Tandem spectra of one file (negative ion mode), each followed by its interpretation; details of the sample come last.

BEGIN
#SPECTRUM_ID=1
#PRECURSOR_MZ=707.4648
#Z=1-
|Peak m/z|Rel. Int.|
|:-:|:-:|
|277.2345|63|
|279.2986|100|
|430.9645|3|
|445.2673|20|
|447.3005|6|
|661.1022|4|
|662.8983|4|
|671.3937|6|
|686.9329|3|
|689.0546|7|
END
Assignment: Tentative composition C38H69NaO8P-. Another ion of the same compound would help confirm this. Some main peaks are unassigned, so the spectrum may be mixed. It comes off at 84.8 min. Collision energy 35.

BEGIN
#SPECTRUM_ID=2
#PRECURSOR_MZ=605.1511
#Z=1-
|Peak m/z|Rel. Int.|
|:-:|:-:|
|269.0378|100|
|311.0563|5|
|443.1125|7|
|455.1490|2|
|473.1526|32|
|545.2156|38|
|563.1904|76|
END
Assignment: Tentative composition C28H29O15-. This scan alone may not settle the call. Some main peaks are unassigned, so the spectrum may be mixed. It comes off at 84.8 min. Collision energy 35.

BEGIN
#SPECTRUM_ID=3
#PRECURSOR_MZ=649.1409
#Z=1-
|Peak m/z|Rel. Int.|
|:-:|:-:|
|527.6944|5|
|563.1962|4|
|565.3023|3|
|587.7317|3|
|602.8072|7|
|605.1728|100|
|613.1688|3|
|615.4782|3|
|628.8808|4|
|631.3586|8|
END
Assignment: Tentative composition C29H29O17-. This scan alone may not settle the call. Some main peaks are unassigned, so the spectrum may be mixed. It comes off at 84.9 min. Collision energy 35.

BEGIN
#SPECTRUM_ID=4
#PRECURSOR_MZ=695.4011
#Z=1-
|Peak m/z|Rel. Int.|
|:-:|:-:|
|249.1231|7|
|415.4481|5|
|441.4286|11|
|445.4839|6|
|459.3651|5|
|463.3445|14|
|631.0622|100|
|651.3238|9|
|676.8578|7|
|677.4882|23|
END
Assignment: Tentative composition C37H59O12-. Another ion of the same compound would help confirm this. Some main peaks are unassigned, so the spectrum may be mixed. It comes off at 85.0 min. Collision energy 35.

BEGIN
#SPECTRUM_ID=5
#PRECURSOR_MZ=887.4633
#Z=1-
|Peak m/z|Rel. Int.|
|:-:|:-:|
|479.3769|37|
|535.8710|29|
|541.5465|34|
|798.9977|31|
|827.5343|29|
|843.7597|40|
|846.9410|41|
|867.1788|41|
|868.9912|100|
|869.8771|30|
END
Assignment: Tentative composition C44H71O18-. Some main peaks are unassigned, so the spectrum may be mixed. It comes off at 85.2 min. Collision energy 35.

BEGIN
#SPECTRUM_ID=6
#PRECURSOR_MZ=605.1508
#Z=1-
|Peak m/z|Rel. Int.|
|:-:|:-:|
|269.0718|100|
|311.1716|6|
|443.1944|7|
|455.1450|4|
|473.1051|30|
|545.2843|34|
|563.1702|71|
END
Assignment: Tentative composition C28H29O15-. This scan alone may not settle the call. Some main peaks are unassigned, so the spectrum may be mixed. It comes off at 85.3 min. Collision energy 35.

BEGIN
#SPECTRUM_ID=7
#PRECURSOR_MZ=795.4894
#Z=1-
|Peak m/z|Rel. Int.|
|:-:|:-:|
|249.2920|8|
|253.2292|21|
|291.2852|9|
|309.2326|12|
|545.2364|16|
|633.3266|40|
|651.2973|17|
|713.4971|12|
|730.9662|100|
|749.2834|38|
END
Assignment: Tentative composition C43H71O13-. This scan alone may not settle the call. Some main peaks are unassigned, so the spectrum may be mixed. It comes off at 85.5 min. Collision energy 35.

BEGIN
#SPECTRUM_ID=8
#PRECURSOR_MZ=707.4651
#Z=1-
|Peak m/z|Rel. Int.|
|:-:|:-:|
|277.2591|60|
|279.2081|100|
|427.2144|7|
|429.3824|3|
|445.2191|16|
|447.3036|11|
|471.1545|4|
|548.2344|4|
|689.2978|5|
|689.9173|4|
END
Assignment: Tentative composition C40H68O8P-. This scan alone may not settle the call. It comes off at 85.6 min. Collision energy 35.

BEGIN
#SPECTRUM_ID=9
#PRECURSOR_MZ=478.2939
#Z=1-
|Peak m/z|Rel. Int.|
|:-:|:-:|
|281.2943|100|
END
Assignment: Tentative composition C23H45NO7P-. This scan alone may not settle the call. It comes off at 85.6 min. Collision energy 35.

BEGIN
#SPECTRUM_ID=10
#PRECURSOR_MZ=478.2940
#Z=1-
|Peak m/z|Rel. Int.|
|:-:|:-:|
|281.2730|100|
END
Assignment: A weak lead: LPE 18:1, C23H46NO7P, [M-H]-. This scan alone may not settle the call. (p = 0.66). It comes off at 86.0 min. Collision energy 35.

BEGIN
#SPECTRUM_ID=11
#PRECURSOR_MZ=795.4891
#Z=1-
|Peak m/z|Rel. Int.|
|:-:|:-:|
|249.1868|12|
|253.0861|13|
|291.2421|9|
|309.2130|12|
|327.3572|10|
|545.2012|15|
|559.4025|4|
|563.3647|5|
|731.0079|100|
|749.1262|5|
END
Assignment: Tentative composition C43H71O13-. This scan alone may not settle the call. Some main peaks are unassigned, so the spectrum may be mixed. It comes off at 86.0 min. Collision energy 35.

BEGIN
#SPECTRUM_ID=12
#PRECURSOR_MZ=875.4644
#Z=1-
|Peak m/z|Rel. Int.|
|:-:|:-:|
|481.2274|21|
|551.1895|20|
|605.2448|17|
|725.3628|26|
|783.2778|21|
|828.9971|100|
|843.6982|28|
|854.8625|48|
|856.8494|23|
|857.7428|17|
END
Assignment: Tentative composition C43H71O18-. Some main peaks are unassigned, so the spectrum may be mixed. It comes off at 86.0 min. Collision energy 35.

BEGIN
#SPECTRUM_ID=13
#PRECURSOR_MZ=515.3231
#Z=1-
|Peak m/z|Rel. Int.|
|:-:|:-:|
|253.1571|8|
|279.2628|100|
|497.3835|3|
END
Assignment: Tentative composition C27H47O9-. This scan alone may not settle the call. Some main peaks are unassigned, so the spectrum may be mixed. It comes off at 86.2 min. Collision energy 35.

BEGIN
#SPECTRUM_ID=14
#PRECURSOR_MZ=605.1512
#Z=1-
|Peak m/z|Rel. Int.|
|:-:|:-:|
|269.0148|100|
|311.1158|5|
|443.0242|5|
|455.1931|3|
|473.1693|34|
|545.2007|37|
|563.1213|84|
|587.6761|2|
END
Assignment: Tentative composition C28H29O15-. This scan alone may not settle the call. Some main peaks are unassigned, so the spectrum may be mixed. It comes off at 86.4 min. Collision energy 35.

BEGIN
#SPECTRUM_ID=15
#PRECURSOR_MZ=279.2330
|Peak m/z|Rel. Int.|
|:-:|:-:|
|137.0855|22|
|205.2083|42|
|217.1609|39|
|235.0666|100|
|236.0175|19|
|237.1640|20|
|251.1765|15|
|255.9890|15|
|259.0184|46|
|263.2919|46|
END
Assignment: Tentative composition C18H31O2-. Some main peaks are unassigned, so the spectrum may be mixed. It comes off at 86.4 min. Collision energy 35.

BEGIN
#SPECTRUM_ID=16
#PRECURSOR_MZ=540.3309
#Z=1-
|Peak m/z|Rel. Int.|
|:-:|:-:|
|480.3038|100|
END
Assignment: Tentative composition C25H51NO9P-. This scan alone may not settle the call. Some main peaks are unassigned, so the spectrum may be mixed. It comes off at 86.6 min. Collision energy 35.

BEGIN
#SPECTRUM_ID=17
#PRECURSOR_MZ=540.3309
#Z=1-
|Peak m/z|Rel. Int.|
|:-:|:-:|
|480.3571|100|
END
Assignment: Tentative composition C25H51NO9P-. This scan alone may not settle the call. It comes off at 86.6 min. Collision energy 35.

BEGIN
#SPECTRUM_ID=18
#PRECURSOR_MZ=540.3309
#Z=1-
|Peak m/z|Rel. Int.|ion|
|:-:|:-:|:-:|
|480.3082|100|C23H47NO7P-|
|481.3298|35|C24H50O7P-|
END
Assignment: Composition C25H51NO9P-; not identified further. (p = 0.99). It comes off at 86.7 min. Collision energy 35.

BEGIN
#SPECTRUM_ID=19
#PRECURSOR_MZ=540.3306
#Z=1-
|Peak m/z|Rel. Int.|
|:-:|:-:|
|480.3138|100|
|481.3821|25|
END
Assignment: Composition C25H51NO9P-; not identified further. This scan alone may not settle the call. It comes off at 86.7 min. Collision energy 35.

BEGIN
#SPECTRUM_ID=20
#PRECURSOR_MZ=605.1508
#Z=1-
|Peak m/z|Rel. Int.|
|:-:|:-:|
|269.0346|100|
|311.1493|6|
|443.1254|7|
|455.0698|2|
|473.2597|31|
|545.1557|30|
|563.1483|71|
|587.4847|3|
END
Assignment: Tentative composition C28H29O15-. This scan alone may not settle the call. Some main peaks are unassigned, so the spectrum may be mixed. It comes off at 86.7 min. Collision energy 35.

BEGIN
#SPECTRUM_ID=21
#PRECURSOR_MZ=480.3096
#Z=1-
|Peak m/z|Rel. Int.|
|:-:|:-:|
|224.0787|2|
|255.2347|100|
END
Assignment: Tentative composition C23H47NO7P-. It comes off at 86.7 min. Collision energy 35.

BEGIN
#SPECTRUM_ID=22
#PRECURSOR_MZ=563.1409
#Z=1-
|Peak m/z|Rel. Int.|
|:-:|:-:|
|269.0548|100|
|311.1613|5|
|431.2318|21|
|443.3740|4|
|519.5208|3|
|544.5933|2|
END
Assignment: Composition C26H27O14-; not identified further. This scan alone may not settle the call. Some main peaks are unassigned, so the spectrum may be mixed. It comes off at 86.8 min. Collision energy 35.

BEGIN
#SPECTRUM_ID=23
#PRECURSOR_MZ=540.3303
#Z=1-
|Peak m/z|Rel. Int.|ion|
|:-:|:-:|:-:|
|480.3095|100|C23H47NO7P-|
END
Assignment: Tentative composition C25H51NO9P-. This scan alone may not settle the call. (p = 0.81). It comes off at 87.1 min. Collision energy 35.

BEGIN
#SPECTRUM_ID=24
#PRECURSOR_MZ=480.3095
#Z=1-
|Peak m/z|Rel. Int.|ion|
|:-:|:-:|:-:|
|224.1496|3||
|255.2684|100|C17H35O-|
END
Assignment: Tentative composition C23H47NO7P-. (p = 0.64). It comes off at 87.2 min. Collision energy 35.

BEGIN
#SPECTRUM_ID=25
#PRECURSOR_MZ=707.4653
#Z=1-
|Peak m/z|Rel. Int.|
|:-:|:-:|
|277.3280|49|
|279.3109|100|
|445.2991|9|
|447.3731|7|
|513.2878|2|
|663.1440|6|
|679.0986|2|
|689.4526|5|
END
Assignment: Tentative composition C40H68O8P-. This scan alone may not settle the call. Some main peaks are unassigned, so the spectrum may be mixed. It comes off at 87.5 min. Collision energy 35.

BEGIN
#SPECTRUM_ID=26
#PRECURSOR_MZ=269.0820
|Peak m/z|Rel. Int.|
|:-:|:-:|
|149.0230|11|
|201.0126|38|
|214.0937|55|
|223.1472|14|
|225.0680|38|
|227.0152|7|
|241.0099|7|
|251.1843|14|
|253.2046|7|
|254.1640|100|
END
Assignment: Tentative composition C16H13O4-. This scan alone may not settle the call. Some main peaks are unassigned, so the spectrum may be mixed. The spectrum may be mixed. It comes off at 87.5 min. Collision energy 35.

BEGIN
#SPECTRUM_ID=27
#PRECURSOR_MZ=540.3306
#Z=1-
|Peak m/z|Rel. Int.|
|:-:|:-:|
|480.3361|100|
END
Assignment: Tentative composition C25H51NO9P-. This scan alone may not settle the call. Some main peaks are unassigned, so the spectrum may be mixed. It comes off at 87.6 min. Collision energy 35.

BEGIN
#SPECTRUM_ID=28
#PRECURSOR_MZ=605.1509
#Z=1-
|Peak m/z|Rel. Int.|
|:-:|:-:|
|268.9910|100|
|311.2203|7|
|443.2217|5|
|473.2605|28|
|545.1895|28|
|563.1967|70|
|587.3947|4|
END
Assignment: Tentative composition C28H29O15-. This scan alone may not settle the call. Some main peaks are unassigned, so the spectrum may be mixed. It comes off at 87.6 min. Collision energy 35.

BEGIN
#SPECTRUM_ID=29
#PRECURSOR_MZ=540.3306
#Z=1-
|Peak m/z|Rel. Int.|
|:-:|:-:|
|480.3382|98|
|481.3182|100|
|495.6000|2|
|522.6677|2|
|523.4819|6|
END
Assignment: Tentative composition C25H51NO9P-. This scan alone may not settle the call. (p = 0.81). It comes off at 87.6 min. Collision energy 35.

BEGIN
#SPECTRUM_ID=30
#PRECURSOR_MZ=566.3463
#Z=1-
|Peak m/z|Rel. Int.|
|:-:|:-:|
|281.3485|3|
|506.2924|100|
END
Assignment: Tentative composition C27H53NO9P-. This scan alone may not settle the call. It comes off at 87.6 min. Collision energy 35.

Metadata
Listed for the study as a whole: Petroselinum crispum, blank sample
Instrument: LTQ-FT (Thermo Fisher Scientific)
Sample metadata: tissue: shoot; organism: Petroselinum crispum; cultivar: Paramount; treatment: greenhouse grown
Data set: LC-MS analysis of parsley
